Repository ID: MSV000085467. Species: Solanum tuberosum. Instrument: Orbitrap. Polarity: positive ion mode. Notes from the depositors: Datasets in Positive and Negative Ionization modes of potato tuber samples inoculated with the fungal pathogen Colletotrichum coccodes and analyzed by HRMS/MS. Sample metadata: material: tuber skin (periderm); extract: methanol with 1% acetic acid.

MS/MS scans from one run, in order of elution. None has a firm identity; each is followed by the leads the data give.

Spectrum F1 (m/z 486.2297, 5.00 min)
224.1048 (3);
316.1665 (6) C20H23NNaO+;
350.1723 (6) C20H25NNaO3+;
351.1804 (7);
372.1925 (22) C23H27NNaO2+;
442.2343 (100) C27H33NNaO3+ loss of CO2
ID: Ion formula probably C28H33NNaO5+. This ion alone may not settle the call.

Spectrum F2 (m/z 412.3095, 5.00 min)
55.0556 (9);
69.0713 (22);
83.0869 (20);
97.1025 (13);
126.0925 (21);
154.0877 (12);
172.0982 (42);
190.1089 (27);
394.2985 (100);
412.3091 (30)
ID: Losses from the precursor: H2O to 394.2985. By mass alone: 154.0877 C8H12NO2+, 126.0925 C7H12NO+, 97.1025 C7H13+, 83.0869 C6H11+, 69.0713 C5H9+, 55.0556 C4H7+.

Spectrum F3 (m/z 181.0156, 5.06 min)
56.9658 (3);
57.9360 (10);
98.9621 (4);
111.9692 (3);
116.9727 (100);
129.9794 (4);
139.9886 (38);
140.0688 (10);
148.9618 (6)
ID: Reads as inorganic or metal-containing ion.

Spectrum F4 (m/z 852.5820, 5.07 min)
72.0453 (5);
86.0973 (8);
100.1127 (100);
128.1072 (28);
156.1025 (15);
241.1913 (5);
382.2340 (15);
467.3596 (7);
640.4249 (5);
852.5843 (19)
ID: By mass alone: 100.1127 C6H14N+, 86.0973 C5H12N+.

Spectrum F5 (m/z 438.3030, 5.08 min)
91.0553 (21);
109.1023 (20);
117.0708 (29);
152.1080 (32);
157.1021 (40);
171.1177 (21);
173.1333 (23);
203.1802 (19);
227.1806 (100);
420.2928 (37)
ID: Losses from the precursor: H2O to 420.2928. Formula candidates: C28H40NO3+ (100% of fragment height). If right, neutral C28H39NO3, [M+H]+. Assuming C28H40NO3+: peaks explained: 420.2928 C28H38NO2+, 227.1806 C17H23+, 203.1802 C15H23+, 173.1333 C13H17+, 171.1177 C13H15+, 157.1021 C12H13+, 152.1080 C9H14NO+, 117.0708 C9H9+, 109.1023 C8H13+, 91.0553 C7H7+.

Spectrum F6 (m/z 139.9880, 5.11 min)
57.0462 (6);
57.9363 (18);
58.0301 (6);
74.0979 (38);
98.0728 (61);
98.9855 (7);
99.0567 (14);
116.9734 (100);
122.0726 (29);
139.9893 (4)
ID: Reads as inorganic or metal-containing ion. This scan alone may not settle the call.

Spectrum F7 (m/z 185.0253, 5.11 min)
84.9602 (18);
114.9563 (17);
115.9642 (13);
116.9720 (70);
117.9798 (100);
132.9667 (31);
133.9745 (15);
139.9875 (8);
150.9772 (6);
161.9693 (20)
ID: Reads as inorganic or metal-containing ion.

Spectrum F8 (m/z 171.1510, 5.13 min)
57.0708 (8) C4H9+;
72.0453 (60) C3H6NO+ loss of C6H13N;
83.0862 (21) C6H11+ loss of C3H8N2O;
84.0449 (24) C4H6NO+ loss of C5H13N;
88.9533 (74);
89.0717 (62) C3H9N2O+ loss of C6H10;
106.9633 (15);
113.1074 (15) C6H13N2+ loss of C3H6O;
130.0500 (21);
171.1497 (100) C9H19N2O+ precursor
ID: Ion C9H19N2O+, likely [M+H]+ of C9H18N2O; structure open.
Chance of each structure for C9H18N2O [M+H]+: 0.27 3-Cyclohexyl-1,1-dimethylurea, CN(C)C(=O)NC1CCCCC1; 0.73 not listed
